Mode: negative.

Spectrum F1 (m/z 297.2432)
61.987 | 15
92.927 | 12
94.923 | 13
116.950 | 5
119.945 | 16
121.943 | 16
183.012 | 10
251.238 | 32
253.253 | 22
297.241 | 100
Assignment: Ion formula probably C18H33O3-. Observed at 6.7 min. Energy setting: 40.

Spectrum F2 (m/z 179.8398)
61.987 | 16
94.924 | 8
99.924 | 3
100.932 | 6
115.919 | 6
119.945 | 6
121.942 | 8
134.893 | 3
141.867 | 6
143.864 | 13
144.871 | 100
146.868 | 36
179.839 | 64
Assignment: Reads as inorganic or metal-containing ion. (p = 0.80). Observed at 6.7 min. Energy setting: 40.

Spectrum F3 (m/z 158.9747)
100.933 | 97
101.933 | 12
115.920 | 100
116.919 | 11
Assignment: Reads as inorganic or metal-containing ion. (p = 0.80). Observed at 6.7 min. Energy setting: 40.

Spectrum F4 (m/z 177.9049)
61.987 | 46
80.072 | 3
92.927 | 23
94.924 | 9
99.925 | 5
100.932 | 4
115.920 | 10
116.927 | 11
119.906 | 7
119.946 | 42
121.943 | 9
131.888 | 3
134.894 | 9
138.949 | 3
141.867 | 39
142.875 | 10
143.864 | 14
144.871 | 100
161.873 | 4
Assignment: Reads as inorganic or metal-containing ion. (p = 0.80). Observed at 6.7 min. Energy setting: 40.

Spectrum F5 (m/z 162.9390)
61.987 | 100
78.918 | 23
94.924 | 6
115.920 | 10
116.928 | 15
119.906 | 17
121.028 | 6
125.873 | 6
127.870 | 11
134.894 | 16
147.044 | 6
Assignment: Reads as inorganic or metal-containing ion. (p = 0.80) The spectrum may be mixed. Observed at 6.7 min. Energy setting: 40.

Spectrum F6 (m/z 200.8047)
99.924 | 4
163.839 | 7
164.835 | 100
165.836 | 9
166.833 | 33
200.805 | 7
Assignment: Reads as inorganic or metal-containing ion. (p = 0.80). Observed at 6.7 min. Energy setting: 40.

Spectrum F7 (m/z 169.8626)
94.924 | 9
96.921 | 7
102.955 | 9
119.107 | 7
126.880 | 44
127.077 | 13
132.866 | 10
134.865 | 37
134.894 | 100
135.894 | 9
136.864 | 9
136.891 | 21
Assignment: Reads as inorganic or metal-containing ion. (p = 0.80). Observed at 6.7 min. Energy setting: 40.

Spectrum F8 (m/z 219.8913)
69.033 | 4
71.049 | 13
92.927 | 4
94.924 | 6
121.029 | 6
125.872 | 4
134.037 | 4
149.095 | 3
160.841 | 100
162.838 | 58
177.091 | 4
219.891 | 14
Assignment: Reads as inorganic or metal-containing ion. (p = 0.80). Observed at 6.7 min. Energy setting: 40.

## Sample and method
Source: Homo sapiens
MS platform: Thermo Orbitrap Exploris 120
Method: negative ion mode, C18
Material: whole blood
This injection: chromatography: Reversed phase; ACQUITY UPLC BEH C18 (100 x 2.1mm,1.7um)
Project: Metabolomics characterization of blood samples from patients with maple syrup urine disease (MSUD) in comparison to healthy controls
Repository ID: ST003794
